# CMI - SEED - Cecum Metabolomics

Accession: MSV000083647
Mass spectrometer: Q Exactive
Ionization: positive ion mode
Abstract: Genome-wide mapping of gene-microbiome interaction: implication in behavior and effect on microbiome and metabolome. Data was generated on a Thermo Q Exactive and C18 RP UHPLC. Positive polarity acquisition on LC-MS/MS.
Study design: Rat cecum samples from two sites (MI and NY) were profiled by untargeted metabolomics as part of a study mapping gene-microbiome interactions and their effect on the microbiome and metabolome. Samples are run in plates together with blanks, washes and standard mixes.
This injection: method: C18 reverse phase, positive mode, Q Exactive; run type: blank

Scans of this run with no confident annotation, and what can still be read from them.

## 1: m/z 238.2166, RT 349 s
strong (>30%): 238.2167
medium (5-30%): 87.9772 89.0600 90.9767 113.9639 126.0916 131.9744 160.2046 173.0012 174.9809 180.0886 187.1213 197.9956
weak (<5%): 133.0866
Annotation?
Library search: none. Formula: undetermined.

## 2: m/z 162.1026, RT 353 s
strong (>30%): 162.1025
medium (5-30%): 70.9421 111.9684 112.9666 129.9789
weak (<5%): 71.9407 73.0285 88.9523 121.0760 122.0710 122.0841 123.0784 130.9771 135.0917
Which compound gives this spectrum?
Fragments: 135.0917 C8H11N2+, 122.0710 C6H8N3+, 121.0760 C7H9N2+. Ion formula probably C9H12N3+.

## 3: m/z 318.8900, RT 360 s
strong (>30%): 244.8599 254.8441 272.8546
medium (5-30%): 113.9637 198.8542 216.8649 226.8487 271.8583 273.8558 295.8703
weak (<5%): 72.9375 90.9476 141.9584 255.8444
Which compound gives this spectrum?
Reads as inorganic or metal-containing ion. Estimated probability 0.80.

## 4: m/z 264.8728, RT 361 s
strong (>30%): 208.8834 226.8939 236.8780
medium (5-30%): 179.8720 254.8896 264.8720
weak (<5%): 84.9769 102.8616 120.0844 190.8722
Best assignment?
Reads as inorganic or metal-containing ion. Estimated probability 0.80.

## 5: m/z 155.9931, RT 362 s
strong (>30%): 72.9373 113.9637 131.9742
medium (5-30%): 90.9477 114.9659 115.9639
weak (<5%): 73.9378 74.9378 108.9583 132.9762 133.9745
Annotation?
Reads as inorganic or metal-containing ion. Estimated probability 0.80.

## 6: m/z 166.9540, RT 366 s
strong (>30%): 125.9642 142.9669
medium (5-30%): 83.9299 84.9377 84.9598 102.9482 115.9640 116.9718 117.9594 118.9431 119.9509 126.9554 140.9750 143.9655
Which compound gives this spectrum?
Reads as inorganic or metal-containing ion. Estimated probability 0.80.

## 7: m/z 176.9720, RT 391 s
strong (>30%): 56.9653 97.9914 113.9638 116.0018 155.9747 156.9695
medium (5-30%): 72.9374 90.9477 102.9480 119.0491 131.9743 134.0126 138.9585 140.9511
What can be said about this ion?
Reads as inorganic or metal-containing ion. Estimated probability 0.80.

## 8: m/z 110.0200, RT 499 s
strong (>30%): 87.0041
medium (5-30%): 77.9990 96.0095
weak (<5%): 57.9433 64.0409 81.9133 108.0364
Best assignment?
Reads as magnesium adduct ion (MgC2H4N3O+). Estimated probability 0.92.

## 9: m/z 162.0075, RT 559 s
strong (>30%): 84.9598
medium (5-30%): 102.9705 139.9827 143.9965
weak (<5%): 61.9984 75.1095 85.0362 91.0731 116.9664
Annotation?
Reads as inorganic or metal-containing ion. Estimated probability 0.80.

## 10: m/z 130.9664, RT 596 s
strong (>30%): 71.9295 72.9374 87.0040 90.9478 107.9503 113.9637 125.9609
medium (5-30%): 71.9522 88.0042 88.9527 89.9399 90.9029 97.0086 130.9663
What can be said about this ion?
Reads as inorganic or metal-containing ion. Estimated probability 0.80.

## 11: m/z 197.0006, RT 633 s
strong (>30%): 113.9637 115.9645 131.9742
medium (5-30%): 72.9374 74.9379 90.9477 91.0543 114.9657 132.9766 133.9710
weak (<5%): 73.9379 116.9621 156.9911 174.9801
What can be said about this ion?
Reads as inorganic or metal-containing ion. Estimated probability 0.80.

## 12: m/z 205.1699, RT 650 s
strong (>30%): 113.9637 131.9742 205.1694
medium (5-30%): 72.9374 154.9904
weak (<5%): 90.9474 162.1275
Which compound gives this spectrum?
Ion formula probably C13H21N2+. Another ion of the same compound would help confirm this. Some main peaks are unassigned, so the spectrum may be mixed.

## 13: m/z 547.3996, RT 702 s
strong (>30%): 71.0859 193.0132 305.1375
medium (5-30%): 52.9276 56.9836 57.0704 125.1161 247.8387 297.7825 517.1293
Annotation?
Ion C33H55O6+, likely [M+H]+ of C33H54O6; structure open. Class: Benzene and substituted derivatives. Estimated probability 0.98.
Ranked candidates for C33H54O6 [M+H]+: Tris(2-ethylhexyl)trimellitate, CCCCC(CC)COC(=O)c1ccc(C(=O)OCC(CC)CCCC)c(C(=O)OCC(CC)CCCC)c1 (30%) | tris(6-methylheptyl) benzene-1,2,4-tricarboxylate, CC(C)CCCCCOC(=O)c1ccc(C(=O)OCCCCCC(C)C)c(C(=O)OCCCCCC(C)C)c1 (12%) | trioctyl benzene-1,2,4-tricarboxylate, CCCCCCCCOC(=O)c1ccc(C(=O)OCCCCCCCC)c(C(=O)OCCCCCCCC)c1 (11%) | tris(2-ethylhexyl) benzene-1,2,3-tricarboxylate, CCCCC(CC)COC(=O)c1cccc(C(=O)OCC(CC)CCCC)c1C(=O)OCC(CC)CCCC (4%) | tris(6-methylheptyl) benzene-1,2,3-tricarboxylate, CC(C)CCCCCOC(=O)c1cccc(C(=O)OCCCCCC(C)C)c1C(=O)OCCCCCC(C)C (4%) | not listed (39%)
